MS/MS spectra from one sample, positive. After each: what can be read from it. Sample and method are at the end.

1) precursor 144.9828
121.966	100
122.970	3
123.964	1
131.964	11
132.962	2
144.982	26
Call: Likely inorganic or metal-containing ion. Estimated probability 0.80. Retention 10.5 min.

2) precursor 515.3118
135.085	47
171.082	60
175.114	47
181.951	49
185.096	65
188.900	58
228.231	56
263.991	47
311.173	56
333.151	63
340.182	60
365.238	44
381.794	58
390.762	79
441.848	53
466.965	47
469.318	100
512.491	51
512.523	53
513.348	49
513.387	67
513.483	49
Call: Tentative composition C29H43N2O6+. Retention 10.2 min.

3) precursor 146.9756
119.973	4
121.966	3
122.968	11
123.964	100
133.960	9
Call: Likely inorganic or metal-containing ion. Estimated probability 0.80. Retention 10.5 min.

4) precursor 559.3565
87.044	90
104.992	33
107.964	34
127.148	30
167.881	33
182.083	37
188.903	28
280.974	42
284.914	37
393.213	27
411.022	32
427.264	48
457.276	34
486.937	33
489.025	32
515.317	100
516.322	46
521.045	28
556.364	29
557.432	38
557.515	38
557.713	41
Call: By mass alone: 127.148 C9H19+, 87.044 C4H7O2+. Retention 10.1 min.

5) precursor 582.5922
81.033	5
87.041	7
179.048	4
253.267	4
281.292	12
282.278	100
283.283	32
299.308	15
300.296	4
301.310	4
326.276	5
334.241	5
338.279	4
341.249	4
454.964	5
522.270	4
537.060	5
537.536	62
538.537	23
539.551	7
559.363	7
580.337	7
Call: [M+NH4]+ of C36H72N2O2; a weak lead is N-[2-(hexadecanoylamino)ethyl]octadecanamide, CCCCCCCCCCCCCCCCCC(=O)NCCNC(=O)CCCCCCCCCCCCCCC or something close to it. This scan alone may not settle the call. Estimated probability 0.67. Retention 10.5 min.
Peak formulas, by exact mass: 539.551 C34H71N2O2+ (C2H5N lost); 537.536 C34H69N2O2+ (C2H7N lost); 282.278 C18H36NO+; 81.033 C5H5O+
Structure candidates for C36H72N2O2 [M+NH4]+, most likely first: N-[2-(hexadecanoylamino)ethyl]octadecanamide, CCCCCCCCCCCCCCCCCC(=O)NCCNC(=O)CCCCCCCCCCCCCCC (67%); something else (33%)

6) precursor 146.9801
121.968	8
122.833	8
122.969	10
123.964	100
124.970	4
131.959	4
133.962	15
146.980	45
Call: Likely inorganic or metal-containing ion. Estimated probability 0.80. Retention 10.1 min.

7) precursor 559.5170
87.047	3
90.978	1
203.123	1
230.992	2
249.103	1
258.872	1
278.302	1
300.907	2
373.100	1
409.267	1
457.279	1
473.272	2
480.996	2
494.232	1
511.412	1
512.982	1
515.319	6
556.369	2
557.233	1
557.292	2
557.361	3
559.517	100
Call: Tentative composition C34H68N2NaO2+. This ion alone may not settle the call. Retention 10.4 min.

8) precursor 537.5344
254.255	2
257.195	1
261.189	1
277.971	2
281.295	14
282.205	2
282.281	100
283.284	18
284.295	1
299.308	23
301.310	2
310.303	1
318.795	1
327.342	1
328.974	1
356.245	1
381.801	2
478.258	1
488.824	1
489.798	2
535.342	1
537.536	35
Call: Composition C34H69N2O2+; not identified further. This scan alone may not settle the call. Retention 10.4 min.

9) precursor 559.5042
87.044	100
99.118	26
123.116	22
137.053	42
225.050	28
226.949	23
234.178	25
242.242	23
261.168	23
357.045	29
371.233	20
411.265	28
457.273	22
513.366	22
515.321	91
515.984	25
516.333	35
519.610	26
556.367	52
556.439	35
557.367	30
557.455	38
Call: By mass alone: 123.116 C9H15+, 87.044 C4H7O2+. Retention 10.2 min.

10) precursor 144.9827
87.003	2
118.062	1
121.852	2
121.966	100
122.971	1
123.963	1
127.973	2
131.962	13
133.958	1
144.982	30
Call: Likely inorganic or metal-containing ion. Estimated probability 0.80. Retention 10.1 min.

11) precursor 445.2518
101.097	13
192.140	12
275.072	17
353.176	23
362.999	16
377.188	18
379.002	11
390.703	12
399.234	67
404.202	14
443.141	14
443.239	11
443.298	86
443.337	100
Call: Precursor loses C5H8 to 377.188. By mass alone: 101.097 C6H13O+. Retention 10.4 min.

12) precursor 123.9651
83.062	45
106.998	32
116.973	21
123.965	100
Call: Likely inorganic or metal-containing ion. This scan alone may not settle the call. Estimated probability 0.54. Retention 10.4 min.

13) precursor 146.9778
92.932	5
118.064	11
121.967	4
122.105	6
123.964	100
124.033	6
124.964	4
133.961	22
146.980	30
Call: Likely inorganic or metal-containing ion. Estimated probability 0.80. Retention 10.3 min.

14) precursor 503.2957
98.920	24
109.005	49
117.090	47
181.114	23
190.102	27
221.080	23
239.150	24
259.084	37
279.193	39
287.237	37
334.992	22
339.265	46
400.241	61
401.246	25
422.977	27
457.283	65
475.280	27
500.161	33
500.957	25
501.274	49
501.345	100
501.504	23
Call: Tentative composition C27H44NaO7+. This scan alone may not settle the call. Retention 10.2 min.

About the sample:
Acquired on: maXis
Study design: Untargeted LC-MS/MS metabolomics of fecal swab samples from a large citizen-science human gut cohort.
Run type: blank
Dataset: AmericanGut3K dataset
Tags: Fecal
Repository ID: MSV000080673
